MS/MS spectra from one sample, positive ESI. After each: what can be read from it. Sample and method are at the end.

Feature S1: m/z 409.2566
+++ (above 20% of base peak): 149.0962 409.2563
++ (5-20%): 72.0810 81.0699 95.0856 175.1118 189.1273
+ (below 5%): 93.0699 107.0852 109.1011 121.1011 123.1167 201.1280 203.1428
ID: By mass alone: 149.0962 C10H13O+, 95.0856 C7H11+, 81.0699 C6H9+. Observed at 3.4 min.

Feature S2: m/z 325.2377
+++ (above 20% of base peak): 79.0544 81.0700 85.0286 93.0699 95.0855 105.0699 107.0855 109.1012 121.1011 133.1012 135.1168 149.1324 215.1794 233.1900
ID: Assigned ions: 233.1900 C16H25O+, 215.1794 C16H23+, 107.0855 C8H11+, 95.0855 C7H11+, 93.0699 C7H9+, 81.0700 C6H9+. Likely the lipid MG 16:3 (C19H32O4, [M+H]+). Observed at 3.4 min.

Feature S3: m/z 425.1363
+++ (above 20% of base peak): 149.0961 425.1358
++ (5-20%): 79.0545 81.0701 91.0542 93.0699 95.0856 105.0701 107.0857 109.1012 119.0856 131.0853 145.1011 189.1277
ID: Likely formula C22H26O6 ([M+K]+, ion C22H26KO6+). Another ion of the same compound would help confirm this. Observed at 3.6 min.

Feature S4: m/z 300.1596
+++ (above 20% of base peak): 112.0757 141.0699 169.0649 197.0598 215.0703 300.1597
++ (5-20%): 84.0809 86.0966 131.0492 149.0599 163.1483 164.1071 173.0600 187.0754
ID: Fragment formulas: 215.0703 C13H11O3+, 197.0598 C13H9O2+, 187.0754 C12H11O2+, 169.0649 C12H9O+, 141.0699 C11H9+, 112.0757 C6H10NO+. [M+H]+ of C18H21NO3; best candidate, uncertain: O=C(C=CC=CC=Cc1ccc(O)c(O)c1)N1CCCCC1. Observed at 3.3 min.
Ranked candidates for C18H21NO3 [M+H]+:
- O=C(C=CC=CC=Cc1ccc(O)c(O)c1)N1CCCCC1 (0.54)
- not listed (0.46)

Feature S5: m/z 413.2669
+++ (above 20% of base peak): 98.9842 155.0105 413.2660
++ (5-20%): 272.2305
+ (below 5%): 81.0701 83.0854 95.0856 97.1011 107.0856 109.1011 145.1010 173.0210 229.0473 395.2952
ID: Tentative composition C24H38NaO4+. This scan alone may not settle the call. Observed at 3.6 min.

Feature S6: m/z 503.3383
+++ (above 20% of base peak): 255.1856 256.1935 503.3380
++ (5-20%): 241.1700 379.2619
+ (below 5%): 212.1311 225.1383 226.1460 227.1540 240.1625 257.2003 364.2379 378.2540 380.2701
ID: Formula candidates: C31H43N4O2+ 0.26. Observed at 3.3 min.

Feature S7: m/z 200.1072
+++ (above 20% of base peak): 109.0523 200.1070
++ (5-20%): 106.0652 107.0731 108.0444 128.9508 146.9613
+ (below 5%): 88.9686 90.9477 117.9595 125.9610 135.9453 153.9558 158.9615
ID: Main product ions: 108.0444 C6H6NO+, 106.0652 C7H8N+. Likely formula C13H13NO ([M+H]+, ion C13H14NO+). Class: Benzene and substituted derivatives. Observed at 3.4 min.
Ranked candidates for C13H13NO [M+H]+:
- p-(p-Toluidino)phenol, Cc1ccc(Nc2ccc(O)cc2)cc1 (0.16)
- 4-(2-methylanilino)phenol, Cc1ccccc1Nc1ccc(O)cc1 (0.03)
- not listed (0.81)

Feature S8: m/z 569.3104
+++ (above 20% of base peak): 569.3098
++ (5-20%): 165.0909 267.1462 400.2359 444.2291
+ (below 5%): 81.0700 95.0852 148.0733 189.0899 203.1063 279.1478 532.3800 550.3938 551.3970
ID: Likely formula C32H42N4O4 ([M+Na]+, ion C32H42N4NaO4+). Another ion of the same compound would help confirm this. Observed at 3.3 min.

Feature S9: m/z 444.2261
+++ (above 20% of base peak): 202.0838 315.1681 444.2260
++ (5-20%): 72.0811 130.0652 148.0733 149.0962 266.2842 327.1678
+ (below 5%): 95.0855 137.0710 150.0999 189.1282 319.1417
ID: Fragments: 327.1678 C17H24N2NaO3+, 315.1681 C16H24N2NaO3+, 202.0838 C10H13NNaO2+. Tentative composition C25H31N3NaO3+. Observed at 3.3 min.

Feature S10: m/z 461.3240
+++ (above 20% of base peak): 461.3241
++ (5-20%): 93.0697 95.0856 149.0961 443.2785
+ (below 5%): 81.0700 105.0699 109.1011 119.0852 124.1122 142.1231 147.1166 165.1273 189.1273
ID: By mass alone: 149.0961 C10H13O+, 95.0856 C7H11+, 93.0697 C7H9+. Observed at 3.3 min.

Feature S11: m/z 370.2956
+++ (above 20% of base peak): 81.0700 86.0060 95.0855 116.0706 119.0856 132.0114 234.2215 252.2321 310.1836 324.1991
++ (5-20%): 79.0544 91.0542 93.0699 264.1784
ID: Composition C21H40NO4+; not identified further. This scan alone may not settle the call. Observed at 3.3 min.

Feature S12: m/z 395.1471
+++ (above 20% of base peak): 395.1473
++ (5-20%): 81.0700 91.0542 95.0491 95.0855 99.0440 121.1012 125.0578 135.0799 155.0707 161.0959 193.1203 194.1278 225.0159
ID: By mass alone: 155.0707 C8H11O3+, 99.0440 C5H7O2+, 95.0491 C6H7O+. Observed at 3.3 min.

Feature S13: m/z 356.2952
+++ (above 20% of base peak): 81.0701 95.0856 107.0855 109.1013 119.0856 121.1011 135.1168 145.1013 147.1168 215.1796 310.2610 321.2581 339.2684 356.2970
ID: Main product ions: 339.2684 C24H35O+, 147.1168 C11H15+, 145.1013 C11H13+, 109.1013 C8H13+, 107.0855 C8H11+, 95.0856 C7H11+. Tentative composition C24H38NO+. Observed at 3.7 min.
Ranked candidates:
- CC(CCC(N)=O)C1CCC2C3CCC4CC(O)CCC4(C)C3CC(O)C12C as [M+H-2H2O]+ (0.25)
- CC(CCC(N)=O)C1CCC2C3CC=C4CC(O)CCC4(C)C3CCC12C as [M+H-H2O]+ (0.03)
- not listed (0.72)

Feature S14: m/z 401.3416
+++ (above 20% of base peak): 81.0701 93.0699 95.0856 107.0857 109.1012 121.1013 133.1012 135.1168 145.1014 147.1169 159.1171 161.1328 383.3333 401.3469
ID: By mass alone: 107.0857 C8H11+, 95.0856 C7H11+, 81.0701 C6H9+. Observed at 3.6 min.

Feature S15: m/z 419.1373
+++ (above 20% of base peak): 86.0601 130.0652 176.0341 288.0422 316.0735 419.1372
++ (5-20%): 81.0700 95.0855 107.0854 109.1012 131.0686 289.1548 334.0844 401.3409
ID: Assigned ions: 288.0422 C15H11ClNO3+, 176.0341 C9H6NO3+, 86.0601 C4H8NO+. Tentative composition C21H24ClN2O5+. Observed at 3.7 min.

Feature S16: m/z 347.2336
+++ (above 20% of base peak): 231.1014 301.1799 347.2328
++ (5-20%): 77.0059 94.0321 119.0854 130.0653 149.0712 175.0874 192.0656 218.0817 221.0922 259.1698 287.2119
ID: Likely formula C20H30N2O3 ([M+H]+, ion C20H31N2O3+). This scan alone may not settle the call. Observed at 3.5 min.

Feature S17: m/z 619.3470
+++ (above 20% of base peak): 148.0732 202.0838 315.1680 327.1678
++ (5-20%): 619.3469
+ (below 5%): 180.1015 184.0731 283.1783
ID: Fragment formulas: 315.1680 C16H24N2NaO3+, 202.0838 C10H13NNaO2+. [M+Na]+ of C33H48N4O6; a weak lead is Stercobilinogen, CCC1C(=O)NC(Cc2[nH]c(Cc3[nH]c(CC4NC(=O)C(C)C4CC)c(C)c3CCC(=O)O)c(CCC(=O)O)c2C)C1C or something close to it. Observed at 3.6 min.
Ranked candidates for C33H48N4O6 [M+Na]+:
- Stercobilinogen, CCC1C(=O)NC(Cc2[nH]c(Cc3[nH]c(CC4NC(=O)C(C)C4CC)c(C)c3CCC(=O)O)c(CCC(=O)O)c2C)C1C (0.45)
- not listed (0.55)

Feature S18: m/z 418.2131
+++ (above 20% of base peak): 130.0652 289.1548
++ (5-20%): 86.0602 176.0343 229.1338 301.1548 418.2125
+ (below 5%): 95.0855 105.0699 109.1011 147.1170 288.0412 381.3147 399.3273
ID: Main product ions: 289.1548 C16H21N2O3+, 229.1338 C14H17N2O+, 130.0652 C9H8N+, 86.0602 C4H8NO+. Likely formula C25H27N3O3 ([M+H]+, ion C25H28N3O3+). Observed at 3.7 min.

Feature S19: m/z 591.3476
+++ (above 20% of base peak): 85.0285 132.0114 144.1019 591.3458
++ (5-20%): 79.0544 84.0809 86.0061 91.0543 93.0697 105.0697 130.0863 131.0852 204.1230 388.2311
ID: Formula candidates: C32H51N2O6S+ 0.18. By mass alone: 144.1019 C7H14NO2+, 130.0863 C6H12NO2+, 85.0285 C4H5O2+. Observed at 3.4 min.

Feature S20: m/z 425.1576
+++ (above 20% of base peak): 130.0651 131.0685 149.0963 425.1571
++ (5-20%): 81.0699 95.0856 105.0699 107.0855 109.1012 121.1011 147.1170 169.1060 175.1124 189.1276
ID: By mass alone: 149.0963 C10H13O+, 130.0651 C9H8N+, 95.0856 C7H11+. Possible markers: 130.0651 (indole methylene). Observed at 3.3 min.

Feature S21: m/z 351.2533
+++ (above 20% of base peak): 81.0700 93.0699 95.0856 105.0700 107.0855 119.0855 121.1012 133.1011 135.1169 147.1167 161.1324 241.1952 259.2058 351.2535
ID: Main product ions: 259.2058 C18H27O+, 119.0855 C9H11+, 93.0699 C7H9+, 81.0700 C6H9+. Likely formula C21H34O4 ([M+H]+, ion C21H35O4+). Observed at 3.3 min.

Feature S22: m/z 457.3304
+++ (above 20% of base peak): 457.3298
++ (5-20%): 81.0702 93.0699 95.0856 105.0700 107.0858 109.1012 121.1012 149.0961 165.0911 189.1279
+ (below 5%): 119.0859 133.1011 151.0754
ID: Tentative composition C27H46NaO4+. Another ion of the same compound would help confirm this. Observed at 3.7 min.

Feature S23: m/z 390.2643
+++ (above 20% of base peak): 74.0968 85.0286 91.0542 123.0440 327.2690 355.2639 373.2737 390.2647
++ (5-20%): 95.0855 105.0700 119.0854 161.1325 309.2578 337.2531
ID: Composition C23H36NO4+; not identified further. This scan alone may not settle the call. Observed at 3.7 min.

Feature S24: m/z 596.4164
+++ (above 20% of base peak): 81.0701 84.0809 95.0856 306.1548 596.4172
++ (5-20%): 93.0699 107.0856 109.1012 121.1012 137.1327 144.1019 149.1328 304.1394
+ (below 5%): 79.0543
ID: Tentative composition C33H58NO8+. Another ion of the same compound would help confirm this. Observed at 3.4 min.

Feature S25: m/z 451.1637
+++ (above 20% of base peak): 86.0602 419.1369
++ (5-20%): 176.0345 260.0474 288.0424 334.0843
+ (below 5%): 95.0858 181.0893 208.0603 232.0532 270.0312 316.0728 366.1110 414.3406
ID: Peaks explained: 419.1369 C21H24ClN2O5+, 334.0843 C17H17ClNO4+, 260.0474 C14H11ClNO2+, 86.0602 C4H8NO+. Likely formula C22H27ClN2O6 ([M+H]+, ion C22H28ClN2O6+). Observed at 3.7 min.
Ranked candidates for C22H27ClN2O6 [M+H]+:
- CCOC(=O)C1=C(COCCNC(C)=O)N=C(C)C(C(=O)OC)C1c1ccccc1Cl (in silico) (0.22)
- not listed (0.78)

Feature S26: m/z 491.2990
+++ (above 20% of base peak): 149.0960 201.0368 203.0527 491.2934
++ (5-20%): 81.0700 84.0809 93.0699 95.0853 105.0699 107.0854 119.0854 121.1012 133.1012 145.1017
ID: By mass alone: 149.0960 C10H13O+, 93.0699 C7H9+, 81.0700 C6H9+. Observed at 3.6 min.

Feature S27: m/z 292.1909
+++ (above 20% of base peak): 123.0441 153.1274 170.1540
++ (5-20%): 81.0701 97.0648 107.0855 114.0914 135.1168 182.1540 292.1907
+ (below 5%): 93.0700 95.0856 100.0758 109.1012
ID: Fragment formulas: 170.1540 C10H20NO+, 153.1274 C10H17O+, 123.0441 C7H7O2+. [M+H]+ of C17H25NO3; a weak lead is N-[(3,4-dihydroxyphenyl)methyl]-8-methylnon-6-enamide, CC(C)C=CCCCCC(=O)NCc1ccc(O)c(O)c1 or something close to it. Observed at 3.5 min.
Ranked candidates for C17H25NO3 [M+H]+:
- N-[(3,4-dihydroxyphenyl)methyl]-8-methylnon-6-enamide, CC(C)C=CCCCCC(=O)NCc1ccc(O)c(O)c1 (0.37)
- not listed (0.63)

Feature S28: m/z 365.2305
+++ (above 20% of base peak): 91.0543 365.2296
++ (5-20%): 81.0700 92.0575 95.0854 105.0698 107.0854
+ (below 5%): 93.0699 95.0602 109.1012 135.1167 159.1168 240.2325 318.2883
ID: By mass alone: 95.0854 C7H11+, 91.0543 C7H7+, 81.0700 C6H9+. Possible markers: 91.0543 (benzyl or tropylium). Observed at 3.4 min.

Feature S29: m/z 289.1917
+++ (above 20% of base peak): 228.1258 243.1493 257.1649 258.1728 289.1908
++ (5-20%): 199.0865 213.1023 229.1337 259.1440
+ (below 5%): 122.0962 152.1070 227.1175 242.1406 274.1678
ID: Fragment formulas: 259.1440 C15H19N2O2+, 257.1649 C16H21N2O+, 243.1493 C15H19N2O+, 229.1337 C14H17N2O+, 227.1175 C14H15N2O+, 122.0962 C8H12N+. Tentative composition C17H25N2O2+. Observed at 3.4 min.

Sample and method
The study covers: Homo sapiens, Solanum lycopersicum
Instrument: Q Exactive
Study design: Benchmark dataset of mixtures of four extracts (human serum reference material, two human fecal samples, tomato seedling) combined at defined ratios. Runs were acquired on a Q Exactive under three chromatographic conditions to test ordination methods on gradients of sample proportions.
Material: mixture of extracts
Extract: 70/30 methanol/water, SPE
Method: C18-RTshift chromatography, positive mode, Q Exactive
Group: mixture percent fecal 1_fecal 2_tomato_serum: 40_20_20_20
Study: Gradient benchmark dataset for ordination methods (q-Orbitrap data only)
